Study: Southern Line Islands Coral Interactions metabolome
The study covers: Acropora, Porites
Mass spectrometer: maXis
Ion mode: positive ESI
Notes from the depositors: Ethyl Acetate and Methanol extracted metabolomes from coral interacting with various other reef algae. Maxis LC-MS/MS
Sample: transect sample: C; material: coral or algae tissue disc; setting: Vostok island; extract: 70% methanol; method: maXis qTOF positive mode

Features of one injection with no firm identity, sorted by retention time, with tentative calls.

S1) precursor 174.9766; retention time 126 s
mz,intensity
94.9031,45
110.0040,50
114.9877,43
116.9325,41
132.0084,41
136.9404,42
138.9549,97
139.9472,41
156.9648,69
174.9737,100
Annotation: Likely inorganic or metal-containing ion. A better scan would help confirm this.

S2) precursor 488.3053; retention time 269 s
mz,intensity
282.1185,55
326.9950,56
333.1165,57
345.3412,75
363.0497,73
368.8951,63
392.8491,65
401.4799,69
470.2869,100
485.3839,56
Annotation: Tentative composition C26H43NNaO6+. Another ion of the same compound would help confirm this. Some main peaks are unassigned, so the spectrum may be mixed.

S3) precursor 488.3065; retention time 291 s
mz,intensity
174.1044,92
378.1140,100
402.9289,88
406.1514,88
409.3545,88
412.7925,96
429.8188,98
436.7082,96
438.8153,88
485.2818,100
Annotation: Tentative composition C26H43NNaO6+. Another ion of the same compound would help confirm this.

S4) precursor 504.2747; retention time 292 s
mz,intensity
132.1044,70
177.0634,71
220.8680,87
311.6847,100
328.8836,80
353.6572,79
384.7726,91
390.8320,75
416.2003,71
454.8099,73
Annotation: Tentative composition C26H43KNO6+. Another ion of the same compound would help confirm this. Some main peaks are unassigned, so the spectrum may be mixed.

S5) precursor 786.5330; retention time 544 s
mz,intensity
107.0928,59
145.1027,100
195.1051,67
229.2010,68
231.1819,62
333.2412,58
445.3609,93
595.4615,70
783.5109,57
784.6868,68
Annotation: Tentative composition C42H77NO10P+.
Fragment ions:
145.1027 C11H13+
333.2412 C21H33O3+

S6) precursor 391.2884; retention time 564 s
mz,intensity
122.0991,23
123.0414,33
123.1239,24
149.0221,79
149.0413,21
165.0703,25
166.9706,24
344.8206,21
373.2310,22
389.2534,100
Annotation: Tentative composition C24H39O4+. A better scan would help confirm this. Some main peaks are unassigned, so the spectrum may be mixed.
